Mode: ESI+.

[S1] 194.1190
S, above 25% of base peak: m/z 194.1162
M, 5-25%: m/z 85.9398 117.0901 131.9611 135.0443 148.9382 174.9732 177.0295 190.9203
The ion is C11H16NO2+. This scan alone may not settle the call. Observed at 571 s.

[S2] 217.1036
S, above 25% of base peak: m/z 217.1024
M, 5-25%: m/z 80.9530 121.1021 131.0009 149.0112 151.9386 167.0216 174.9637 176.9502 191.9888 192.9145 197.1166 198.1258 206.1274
No annotation. Observed at 587 s.

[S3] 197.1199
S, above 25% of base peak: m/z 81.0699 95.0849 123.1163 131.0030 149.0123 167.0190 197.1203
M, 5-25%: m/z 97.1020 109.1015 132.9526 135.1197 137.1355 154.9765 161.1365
Unknown. Observed at 592 s.

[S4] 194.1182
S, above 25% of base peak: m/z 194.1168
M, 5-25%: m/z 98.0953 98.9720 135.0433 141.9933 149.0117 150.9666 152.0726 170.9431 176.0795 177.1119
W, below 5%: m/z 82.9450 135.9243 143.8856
Tentative composition C11H16NO2+. This scan alone may not settle the call. Observed at 565 s.

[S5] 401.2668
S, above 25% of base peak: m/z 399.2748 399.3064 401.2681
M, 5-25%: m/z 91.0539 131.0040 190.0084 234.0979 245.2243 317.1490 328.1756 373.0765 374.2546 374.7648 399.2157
Tentative composition C23H38NaO4+. This ion alone may not settle the call. Some main peaks are unassigned, so the spectrum may be mixed. Observed at 593 s.

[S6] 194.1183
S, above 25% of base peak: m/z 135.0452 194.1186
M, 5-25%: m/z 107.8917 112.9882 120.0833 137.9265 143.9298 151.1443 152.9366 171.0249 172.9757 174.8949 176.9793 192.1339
Tentative composition C11H16NO2+. This scan alone may not settle the call. Observed at 575 s.

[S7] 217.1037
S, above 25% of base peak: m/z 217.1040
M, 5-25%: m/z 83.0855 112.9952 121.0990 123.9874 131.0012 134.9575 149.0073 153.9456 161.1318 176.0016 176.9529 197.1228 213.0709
Unknown. Observed at 588 s.

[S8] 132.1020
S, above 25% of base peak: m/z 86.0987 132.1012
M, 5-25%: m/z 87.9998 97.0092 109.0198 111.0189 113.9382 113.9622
Tentative composition C6H14NO2+. This scan alone may not settle the call. Observed at 582 s.

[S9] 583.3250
S, above 25% of base peak: m/z 155.0098 [C3H8O5P+] 341.3058 [C21H41O3+] 583.3182 [C27H52O11P+ precursor]
M, 5-25%: m/z 95.0860 [C7H11+] 98.9845 [H4O4P+] 114.0454 184.0775 267.2661 [C18H35O+] 342.3039 421.2698 [C21H42O6P+] 429.3188 [C24H45O6+] 565.3210 566.3157 581.3954
Likely the lipid LPI 18:0 (C27H53O12P, [M+H-H2O]+). Observed at 569 s.

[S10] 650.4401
S, above 25% of base peak: m/z 184.0734 [C5H15NO4P+] 650.4407 [C33H65NO9P+ precursor]
M, 5-25%: m/z 185.0774
W, below 5%: m/z 124.9995 229.1455 264.2676 330.1939 385.1801 474.2967 632.6121
C33H65NO9P+; most likely C33H64NO9P as [M+H]+. No structure assigned. Likely class: Glycerophospholipids. Observed at 585 s.

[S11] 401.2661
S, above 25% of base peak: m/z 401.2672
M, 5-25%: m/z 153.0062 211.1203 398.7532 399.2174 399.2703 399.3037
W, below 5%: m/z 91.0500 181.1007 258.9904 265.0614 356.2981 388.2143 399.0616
The ion is C23H38NaO4+. This ion alone may not settle the call. Observed at 591 s.

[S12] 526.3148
S, above 25% of base peak: m/z 106.0497 [C3H8NO3+] 184.0727 [C5H15NO4P+] 341.3061 [C21H41O3+] 342.3076 421.2693 [C21H42O6P+] 508.3012 [C24H47NO8P+] 524.3693 526.3151 [C24H49NO9P+ precursor]
M, 5-25%: m/z 88.0388 [C3H6NO2+] 104.1066 [C5H14NO+] 155.0100 [C3H8O5P+] 354.3000 [C21H40NO3+] 422.2732 506.3669
The ion is C24H49NO9P+. Likely class: Glycerophospholipids. Observed at 564 s.

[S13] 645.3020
S, above 25% of base peak: m/z 286.9898 465.2365 [C30H34NaO3+] 645.2991
M, 5-25%: m/z 89.0595 184.0746 184.1034 235.9393 261.1276 [C19H17O+] 466.2486 491.9600 547.3575 583.6679
W, below 5%: m/z 359.1022 643.1909
Tentative composition C36H46NaO9+. Observed at 570 s.

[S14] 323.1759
S, above 25% of base peak: m/z 251.0811 [C15H11N2O2+] 252.0891 323.1748 [C20H23N2O2+ precursor]
M, 5-25%: m/z 223.0845 [C14H11N2O+] 224.0694 [C14H10NO2+] 225.0796 235.0863 [C15H11N2O+] 253.0929 308.1524
W, below 5%: m/z 236.0923 238.0719 254.0949 265.0982 [C16H13N2O2+] 309.1525
Tentatively 1-(methylamino)-4-(pentylamino)anthracene-9,10-dione, CCCCCNc1ccc(NC)c2c1C(=O)c1ccccc1C2=O or a related isomer (C20H22N2O2, [M+H]+). Observed at 594 s.
Chance of each structure for C20H22N2O2 [M+H]+: 1-(methylamino)-4-(pentylamino)anthracene-9,10-dione, CCCCCNc1ccc(NC)c2c1C(=O)c1ccccc1C2=O, p=0.16 | none of these, p=0.84

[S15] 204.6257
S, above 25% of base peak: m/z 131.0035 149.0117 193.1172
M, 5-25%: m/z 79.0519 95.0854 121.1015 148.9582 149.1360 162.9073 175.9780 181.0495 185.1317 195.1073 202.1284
Unassigned. Observed at 577 s.

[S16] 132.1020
S, above 25% of base peak: m/z 86.0959 [C5H12N+] 132.1025 [C6H14NO2+ precursor]
M, 5-25%: m/z 88.0049 111.0174 120.0258
W, below 5%: m/z 83.9949
Tentatively Leucine, CC(C)CC(N)C(=O)O or a related isomer (C6H13NO2, [M+H]+). Observed at 585 s.
Chance of each structure for C6H13NO2 [M+H]+: Leucine, CC(C)CC(N)C(=O)O, p=0.63 | Isoleucine, CCC(C)C(N)C(=O)O, p=0.06 | none of these, p=0.31

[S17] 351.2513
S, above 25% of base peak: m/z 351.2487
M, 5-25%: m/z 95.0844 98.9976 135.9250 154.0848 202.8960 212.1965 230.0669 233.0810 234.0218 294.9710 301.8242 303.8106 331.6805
The ion is C19H36NaO4+. This ion alone may not settle the call. Observed at 577 s.

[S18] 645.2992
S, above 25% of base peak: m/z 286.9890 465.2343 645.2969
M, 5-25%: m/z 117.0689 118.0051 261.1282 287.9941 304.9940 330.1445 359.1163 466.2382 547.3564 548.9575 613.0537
Precursor loses C6H12O6 to 465.2343. Observed at 571 s.

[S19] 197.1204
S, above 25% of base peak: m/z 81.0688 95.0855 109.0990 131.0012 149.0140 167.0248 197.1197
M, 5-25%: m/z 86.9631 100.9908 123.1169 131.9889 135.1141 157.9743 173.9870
No annotation. Observed at 595 s.

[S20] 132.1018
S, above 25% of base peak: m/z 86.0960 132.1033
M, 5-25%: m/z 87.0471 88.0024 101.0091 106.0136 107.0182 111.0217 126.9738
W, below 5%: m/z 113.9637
Precursor loses CH2O2 to 86.0960. Formula candidates: C6H14NO2+ (score 0.15, explains 31%). Observed at 584 s.

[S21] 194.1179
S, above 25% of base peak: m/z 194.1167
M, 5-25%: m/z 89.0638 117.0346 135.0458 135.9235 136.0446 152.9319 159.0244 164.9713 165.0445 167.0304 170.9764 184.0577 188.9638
The ion is C11H16NO2+. This scan alone may not settle the call. Observed at 570 s.

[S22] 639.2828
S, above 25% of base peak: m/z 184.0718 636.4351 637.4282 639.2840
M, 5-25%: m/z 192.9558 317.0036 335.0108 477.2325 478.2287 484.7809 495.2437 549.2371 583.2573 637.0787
Precursor loses C6H10O5 to 477.2325. Observed at 569 s.

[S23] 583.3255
S, above 25% of base peak: m/z 155.0099 [C3H8O5P+] 341.3038 [C21H41O3+] 421.2798 [C21H41O8+] 583.3200 [C27H52O11P+ precursor]
M, 5-25%: m/z 308.0921 317.0585 329.1985 342.3158 423.8551 483.1676 496.3826 563.3160 565.3045 580.8257
Likely the lipid LPI 18:0 (C27H53O12P, [M+H-H2O]+). This scan alone may not settle the call. Observed at 568 s.

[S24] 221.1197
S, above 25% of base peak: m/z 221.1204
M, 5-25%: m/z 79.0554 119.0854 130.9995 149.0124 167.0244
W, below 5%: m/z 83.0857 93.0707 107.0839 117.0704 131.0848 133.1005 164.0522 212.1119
No confident match or formula. Observed at 586 s.

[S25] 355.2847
S, above 25% of base peak: m/z 81.0705 [C6H9+] 245.2253 [C18H29+] 263.2383 [C18H31O+] 264.2595 337.2728 [C21H37O3+] 355.2823 [C21H39O4+ precursor]
M, 5-25%: m/z 109.0979 121.1012 [C9H13+] 123.0817 123.1176 [C9H15+] 137.1326 [C10H17+] 149.1295 161.1316 [C12H17+] 353.1551
Likely the lipid MG 18:2 (C21H38O4, [M+H]+). Observed at 594 s.

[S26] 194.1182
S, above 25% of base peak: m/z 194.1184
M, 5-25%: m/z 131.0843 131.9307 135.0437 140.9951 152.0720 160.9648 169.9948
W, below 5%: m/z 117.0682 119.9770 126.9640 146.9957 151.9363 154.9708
Tentative composition C11H16NO2+. Observed at 563 s.

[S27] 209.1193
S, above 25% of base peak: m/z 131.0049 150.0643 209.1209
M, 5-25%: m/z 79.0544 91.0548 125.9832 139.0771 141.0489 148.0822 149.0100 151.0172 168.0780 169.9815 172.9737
Not annotated. Observed at 593 s.

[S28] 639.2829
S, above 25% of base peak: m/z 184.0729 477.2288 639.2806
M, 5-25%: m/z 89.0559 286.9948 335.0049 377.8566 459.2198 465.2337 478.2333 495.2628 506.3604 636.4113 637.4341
Precursor loses C6H10O5 to 477.2288, C6H12O6 to 459.2198. Observed at 568 s.

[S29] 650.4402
S, above 25% of base peak: m/z 184.0732 [C5H15NO4P+] 650.4390 [C33H65NO9P+ precursor]
M, 5-25%: m/z 185.0767
W, below 5%: m/z 83.0241 86.0956 124.9981 264.2719 467.3736 647.4493
Tentatively the lipid PC 25:1;O (C33H64NO9P, [M+H]+). This scan alone may not settle the call. Observed at 583 s.

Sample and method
MS platform: maXis
Run type: pooled QC
Title: CalTech murine model autism study
